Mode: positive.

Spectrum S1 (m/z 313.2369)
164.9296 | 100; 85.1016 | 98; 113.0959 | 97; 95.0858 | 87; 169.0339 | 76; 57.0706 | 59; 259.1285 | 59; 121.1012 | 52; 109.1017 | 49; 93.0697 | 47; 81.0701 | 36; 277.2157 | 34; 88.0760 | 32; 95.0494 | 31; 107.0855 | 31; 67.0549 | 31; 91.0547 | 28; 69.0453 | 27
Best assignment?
Low-mass fragments fit 121.1012 C9H13+, 109.1017 C8H13+, 107.0855 C8H11+, 95.0858 C7H11+, 95.0494 C6H7O+, 93.0697 C7H9+, 91.0547 C7H7+, 88.0760 C4H10NO+, 85.1016 C6H13+, 81.0701 C6H9+, 69.0453 C3H5N2+, 67.0549 C5H7+, 57.0706 C4H9+. Often a marker: 91.0547 (benzyl or tropylium); isomers are possible. Formula: undetermined. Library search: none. RT 740 s.

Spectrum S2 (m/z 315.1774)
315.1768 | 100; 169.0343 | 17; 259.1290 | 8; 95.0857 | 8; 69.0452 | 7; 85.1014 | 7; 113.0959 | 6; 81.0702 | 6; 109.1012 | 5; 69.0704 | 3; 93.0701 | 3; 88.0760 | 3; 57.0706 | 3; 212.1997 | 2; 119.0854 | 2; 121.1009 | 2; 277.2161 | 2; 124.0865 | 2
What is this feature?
Low-mass fragments fit 121.1009 C9H13+, 119.0854 C9H11+, 109.1012 C8H13+, 95.0857 C7H11+, 93.0701 C7H9+, 88.0760 C4H10NO+, 85.1014 C6H13+, 81.0702 C6H9+, 69.0704 C5H9+, 69.0452 C3H5N2+, 57.0706 C4H9+. Formula: undetermined. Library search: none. RT 738 s.

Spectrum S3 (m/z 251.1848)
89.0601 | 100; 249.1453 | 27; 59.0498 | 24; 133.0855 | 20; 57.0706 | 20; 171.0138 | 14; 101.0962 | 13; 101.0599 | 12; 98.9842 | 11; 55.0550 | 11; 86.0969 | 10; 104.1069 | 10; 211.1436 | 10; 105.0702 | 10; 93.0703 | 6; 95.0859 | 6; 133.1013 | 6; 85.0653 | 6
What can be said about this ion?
Low-mass fragments fit 133.1013 C10H13+, 105.0702 C8H9+, 104.1069 C5H14NO+, 101.0962 C6H13O+, 95.0859 C7H11+, 93.0703 C7H9+, 89.0601 C4H9O2+, 86.0969 C5H12N+, 59.0498 C3H7O+, 57.0706 C4H9+, 55.0550 C4H7+. Often a marker: 89.0601 (polyethylene glycol unit); isomers are possible. Formula: undetermined. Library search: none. RT 726 s.

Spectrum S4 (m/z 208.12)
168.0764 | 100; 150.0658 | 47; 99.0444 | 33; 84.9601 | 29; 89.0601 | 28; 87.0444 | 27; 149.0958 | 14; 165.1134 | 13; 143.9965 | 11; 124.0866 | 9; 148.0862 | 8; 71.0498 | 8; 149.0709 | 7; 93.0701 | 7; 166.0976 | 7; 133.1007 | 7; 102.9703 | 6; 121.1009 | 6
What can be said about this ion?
Low-mass fragments fit 166.0976 C8H12N3O+, 124.0866 C6H10N3+, 89.0601 C4H9O2+, 87.0444 C4H7O2+, 71.0498 C4H7O+. Often a marker: 89.0601 (polyethylene glycol unit); isomers are possible. Formula: undetermined. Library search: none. RT 746 s.

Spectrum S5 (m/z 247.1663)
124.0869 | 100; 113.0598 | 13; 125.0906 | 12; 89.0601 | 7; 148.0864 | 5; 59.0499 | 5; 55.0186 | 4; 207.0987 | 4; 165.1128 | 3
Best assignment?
Possibly a dimer of the ion at 124.0869. Low-mass fragments fit 124.0869 C6H10N3+, 113.0598 C6H9O2+, 89.0601 C4H9O2+. Formula: undetermined. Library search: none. RT 727 s.

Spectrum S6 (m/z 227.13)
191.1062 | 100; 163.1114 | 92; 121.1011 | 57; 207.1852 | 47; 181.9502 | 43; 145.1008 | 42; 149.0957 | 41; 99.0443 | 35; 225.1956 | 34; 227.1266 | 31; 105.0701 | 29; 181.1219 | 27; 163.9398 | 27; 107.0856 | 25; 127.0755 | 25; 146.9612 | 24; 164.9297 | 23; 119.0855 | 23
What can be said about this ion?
Low-mass fragments fit 121.1011 C9H13+, 119.0855 C9H11+, 107.0856 C8H11+, 105.0701 C8H9+, 99.0443 C5H7O2+. Formula: undetermined. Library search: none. RT 738 s.

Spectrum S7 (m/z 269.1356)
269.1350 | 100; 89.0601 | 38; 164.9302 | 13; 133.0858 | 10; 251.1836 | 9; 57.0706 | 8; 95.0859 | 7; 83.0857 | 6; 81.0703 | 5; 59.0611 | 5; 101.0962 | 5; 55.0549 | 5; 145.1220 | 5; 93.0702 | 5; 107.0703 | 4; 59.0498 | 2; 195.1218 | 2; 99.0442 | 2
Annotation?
Low-mass fragments fit 107.0703 C4H11O3+, 101.0962 C6H13O+, 99.0442 C5H7O2+, 95.0859 C7H11+, 93.0702 C7H9+, 89.0601 C4H9O2+, 83.0857 C6H11+, 81.0703 C6H9+, 59.0611 C2H7N2+, 59.0498 C3H7O+, 57.0706 C4H9+, 55.0549 C4H7+. Often a marker: 89.0601 (polyethylene glycol unit); isomers are possible. Formula: undetermined. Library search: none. RT 726 s.

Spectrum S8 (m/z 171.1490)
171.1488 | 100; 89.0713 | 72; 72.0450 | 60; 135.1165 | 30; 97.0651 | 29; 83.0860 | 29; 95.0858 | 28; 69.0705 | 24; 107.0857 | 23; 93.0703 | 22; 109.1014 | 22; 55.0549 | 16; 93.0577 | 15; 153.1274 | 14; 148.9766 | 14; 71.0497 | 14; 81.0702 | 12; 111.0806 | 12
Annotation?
Low-mass fragments fit 111.0806 C7H11O+, 109.1014 C8H13+, 97.0651 C6H9O+, 95.0858 C7H11+, 89.0713 C3H9N2O+, 83.0860 C6H11+, 81.0702 C6H9+, 72.0450 C3H6NO+, 71.0497 C4H7O+, 69.0705 C5H9+, 55.0549 C4H7+. Formula: undetermined. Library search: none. RT 730 s.

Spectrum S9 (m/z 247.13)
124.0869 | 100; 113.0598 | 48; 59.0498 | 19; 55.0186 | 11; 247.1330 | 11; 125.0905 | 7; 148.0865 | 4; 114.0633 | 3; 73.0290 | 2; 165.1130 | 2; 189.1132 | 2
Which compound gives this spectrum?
Low-mass fragments fit 124.0869 C6H10N3+, 113.0598 C6H9O2+, 59.0498 C3H7O+, 55.0186 C3H3O+. Formula: undetermined. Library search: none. RT 742 s.

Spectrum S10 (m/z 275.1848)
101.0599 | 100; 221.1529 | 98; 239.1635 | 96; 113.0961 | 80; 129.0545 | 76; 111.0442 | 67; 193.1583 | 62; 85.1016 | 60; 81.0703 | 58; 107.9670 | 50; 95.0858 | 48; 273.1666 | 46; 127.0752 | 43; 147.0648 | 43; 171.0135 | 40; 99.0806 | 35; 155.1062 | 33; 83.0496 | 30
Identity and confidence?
Low-mass fragments fit 113.0961 C7H13O+, 101.0599 C5H9O2+, 99.0806 C6H11O+, 95.0858 C7H11+, 85.1016 C6H13+, 83.0496 C5H7O+, 81.0703 C6H9+. Formula: undetermined. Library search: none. RT 731 s.

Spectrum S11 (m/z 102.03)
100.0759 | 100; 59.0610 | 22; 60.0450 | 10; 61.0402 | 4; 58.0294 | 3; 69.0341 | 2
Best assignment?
Formula: undetermined. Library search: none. RT 737 s.

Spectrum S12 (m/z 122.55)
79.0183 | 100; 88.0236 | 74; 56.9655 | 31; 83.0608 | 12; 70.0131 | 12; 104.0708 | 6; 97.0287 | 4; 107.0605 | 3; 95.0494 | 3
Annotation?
Formula: undetermined. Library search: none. RT 731 s.

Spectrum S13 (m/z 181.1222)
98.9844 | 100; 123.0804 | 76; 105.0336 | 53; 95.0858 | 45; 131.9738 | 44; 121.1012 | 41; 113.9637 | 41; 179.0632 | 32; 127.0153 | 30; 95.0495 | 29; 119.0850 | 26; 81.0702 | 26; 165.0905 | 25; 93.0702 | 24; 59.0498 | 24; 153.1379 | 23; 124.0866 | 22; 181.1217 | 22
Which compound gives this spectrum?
Low-mass fragments fit 121.1012 C9H13+, 95.0858 C7H11+, 95.0495 C6H7O+, 93.0702 C7H9+, 81.0702 C6H9+, 59.0498 C3H7O+. Formula: undetermined. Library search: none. RT 746 s.

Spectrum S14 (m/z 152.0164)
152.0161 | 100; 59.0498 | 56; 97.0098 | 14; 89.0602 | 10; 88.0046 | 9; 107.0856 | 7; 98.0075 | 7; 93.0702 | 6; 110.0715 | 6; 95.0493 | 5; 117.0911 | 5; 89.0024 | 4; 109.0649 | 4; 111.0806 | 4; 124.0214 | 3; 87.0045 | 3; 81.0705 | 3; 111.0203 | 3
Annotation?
Formula: undetermined. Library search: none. RT 734 s.

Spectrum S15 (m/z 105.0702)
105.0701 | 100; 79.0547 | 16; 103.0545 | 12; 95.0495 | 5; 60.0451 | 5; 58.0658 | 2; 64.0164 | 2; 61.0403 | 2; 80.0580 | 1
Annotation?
Low-mass fragments fit 103.0545 C8H7+, 79.0547 C6H7+. Formula: undetermined. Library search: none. RT 737 s.

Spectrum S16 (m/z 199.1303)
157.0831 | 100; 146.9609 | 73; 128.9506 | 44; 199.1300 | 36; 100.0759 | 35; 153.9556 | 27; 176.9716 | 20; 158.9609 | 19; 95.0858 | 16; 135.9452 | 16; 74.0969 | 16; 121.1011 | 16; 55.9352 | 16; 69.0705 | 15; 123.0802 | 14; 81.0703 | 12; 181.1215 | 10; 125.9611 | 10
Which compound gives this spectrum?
Low-mass fragments fit 74.0969 C4H12N+. Formula: undetermined. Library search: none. RT 745 s.

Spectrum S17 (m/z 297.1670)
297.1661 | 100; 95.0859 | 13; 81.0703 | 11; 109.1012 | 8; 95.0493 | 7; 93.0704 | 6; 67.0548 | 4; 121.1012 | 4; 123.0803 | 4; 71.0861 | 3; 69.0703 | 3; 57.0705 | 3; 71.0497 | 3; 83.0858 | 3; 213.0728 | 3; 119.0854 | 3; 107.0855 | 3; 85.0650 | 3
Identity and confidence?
Low-mass fragments fit 121.1012 C9H13+, 119.0854 C9H11+, 109.1012 C8H13+, 107.0855 C8H11+, 95.0859 C7H11+, 95.0493 C6H7O+, 93.0704 C7H9+, 85.0650 C5H9O+, 83.0858 C6H11+, 81.0703 C6H9+, 71.0861 C5H11+, 71.0497 C4H7O+, 69.0703 C5H9+, 67.0548 C5H7+, 57.0705 C4H9+. Formula: undetermined. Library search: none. RT 746 s.

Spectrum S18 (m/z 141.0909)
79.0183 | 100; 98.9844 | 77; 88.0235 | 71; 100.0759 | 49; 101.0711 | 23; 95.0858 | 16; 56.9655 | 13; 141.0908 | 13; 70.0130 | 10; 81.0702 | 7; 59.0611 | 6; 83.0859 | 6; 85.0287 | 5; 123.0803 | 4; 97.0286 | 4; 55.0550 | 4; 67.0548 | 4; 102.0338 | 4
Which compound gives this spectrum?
Low-mass fragments fit 101.0711 C4H9N2O+, 100.0759 C5H10NO+, 95.0858 C7H11+, 85.0287 C4H5O2+, 83.0859 C6H11+, 81.0702 C6H9+. Formula: undetermined. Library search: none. RT 732 s.

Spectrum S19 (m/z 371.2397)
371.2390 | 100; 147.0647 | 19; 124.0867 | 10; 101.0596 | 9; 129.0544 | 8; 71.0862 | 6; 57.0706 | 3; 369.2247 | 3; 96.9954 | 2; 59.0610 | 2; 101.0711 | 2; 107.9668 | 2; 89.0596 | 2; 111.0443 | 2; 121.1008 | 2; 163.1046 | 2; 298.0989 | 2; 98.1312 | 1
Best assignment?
Low-mass fragments fit 124.0867 C6H10N3+, 121.1008 C9H13+, 111.0443 C6H7O2+, 101.0711 C4H9N2O+, 101.0596 C5H9O2+, 89.0596 C4H9O2+, 71.0862 C5H11+, 59.0610 C2H7N2+, 57.0706 C4H9+. Formula: undetermined. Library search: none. RT 736 s.

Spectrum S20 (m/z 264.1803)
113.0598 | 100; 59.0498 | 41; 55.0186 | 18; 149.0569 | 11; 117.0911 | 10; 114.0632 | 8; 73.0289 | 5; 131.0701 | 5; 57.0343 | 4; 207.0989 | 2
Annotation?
Low-mass fragments fit 117.0911 C6H13O2+, 73.0289 C3H5O2+, 59.0498 C3H7O+, 55.0186 C3H3O+. Formula: undetermined. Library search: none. RT 740 s.

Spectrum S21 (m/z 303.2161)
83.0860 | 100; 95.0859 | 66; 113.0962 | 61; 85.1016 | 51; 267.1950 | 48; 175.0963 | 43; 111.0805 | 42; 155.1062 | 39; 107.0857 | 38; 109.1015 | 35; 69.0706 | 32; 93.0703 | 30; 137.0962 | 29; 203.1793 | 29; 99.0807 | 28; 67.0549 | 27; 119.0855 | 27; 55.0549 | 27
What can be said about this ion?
Low-mass fragments fit 119.0855 C9H11+, 113.0962 C7H13O+, 111.0805 C7H11O+, 109.1015 C8H13+, 107.0857 C8H11+, 99.0807 C6H11O+, 95.0859 C7H11+, 93.0703 C7H9+, 85.1016 C6H13+, 83.0860 C6H11+, 69.0706 C5H9+, 67.0549 C5H7+, 55.0549 C4H7+. Formula: undetermined. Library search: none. RT 737 s.

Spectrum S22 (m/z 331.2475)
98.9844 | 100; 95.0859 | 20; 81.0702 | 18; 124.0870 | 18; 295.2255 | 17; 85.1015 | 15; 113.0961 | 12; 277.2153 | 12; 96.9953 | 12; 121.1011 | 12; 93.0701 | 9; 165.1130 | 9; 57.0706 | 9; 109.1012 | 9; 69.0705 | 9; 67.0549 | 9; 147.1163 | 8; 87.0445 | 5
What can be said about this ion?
Low-mass fragments fit 124.0870 C6H10N3+, 121.1011 C9H13+, 113.0961 C7H13O+, 109.1012 C8H13+, 95.0859 C7H11+, 93.0701 C7H9+, 87.0445 C4H7O2+, 85.1015 C6H13+, 81.0702 C6H9+, 69.0705 C5H9+, 67.0549 C5H7+, 57.0706 C4H9+. Formula: undetermined. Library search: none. RT 740 s.

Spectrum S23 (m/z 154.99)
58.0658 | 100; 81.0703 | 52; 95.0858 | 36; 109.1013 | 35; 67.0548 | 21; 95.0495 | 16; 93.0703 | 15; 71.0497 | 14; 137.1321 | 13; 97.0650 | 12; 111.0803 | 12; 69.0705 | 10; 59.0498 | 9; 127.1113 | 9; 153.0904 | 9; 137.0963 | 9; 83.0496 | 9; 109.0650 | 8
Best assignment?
Formula: undetermined. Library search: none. RT 740 s.

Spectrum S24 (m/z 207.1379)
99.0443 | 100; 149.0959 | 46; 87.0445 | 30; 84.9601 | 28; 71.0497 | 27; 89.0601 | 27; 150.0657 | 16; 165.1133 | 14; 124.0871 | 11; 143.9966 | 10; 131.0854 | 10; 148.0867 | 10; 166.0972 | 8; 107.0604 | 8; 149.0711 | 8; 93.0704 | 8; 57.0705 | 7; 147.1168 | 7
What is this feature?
Low-mass fragments fit 166.0972 C8H12N3O+, 148.0867 C8H10N3+, 147.1168 C11H15+, 131.0854 C10H11+, 99.0443 C5H7O2+, 93.0704 C7H9+, 89.0601 C4H9O2+, 87.0445 C4H7O2+, 71.0497 C4H7O+, 57.0705 C4H9+. Often a marker: 89.0601 (polyethylene glycol unit); isomers are possible. Formula: undetermined. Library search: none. RT 741 s.

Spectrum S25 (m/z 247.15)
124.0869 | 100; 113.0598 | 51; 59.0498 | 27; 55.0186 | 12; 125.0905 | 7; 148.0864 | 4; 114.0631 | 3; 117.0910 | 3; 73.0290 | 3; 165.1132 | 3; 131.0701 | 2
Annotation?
Low-mass fragments fit 59.0498 C3H7O+, 55.0186 C3H3O+. Formula: undetermined. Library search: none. RT 738 s.

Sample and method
Organism: Streptomyces griseoflavus
Mass spectrometer: Q Exactive
Preparation in this study: LC-purified hormaomycin analysed on a Q Exactive mass spectrometer.
Run details: strain: W384; material: hormaomycin (LC purified); run type: standard; method: Q Exactive
Data set: hormaomycin (Streptomyces griseoflavus W384)
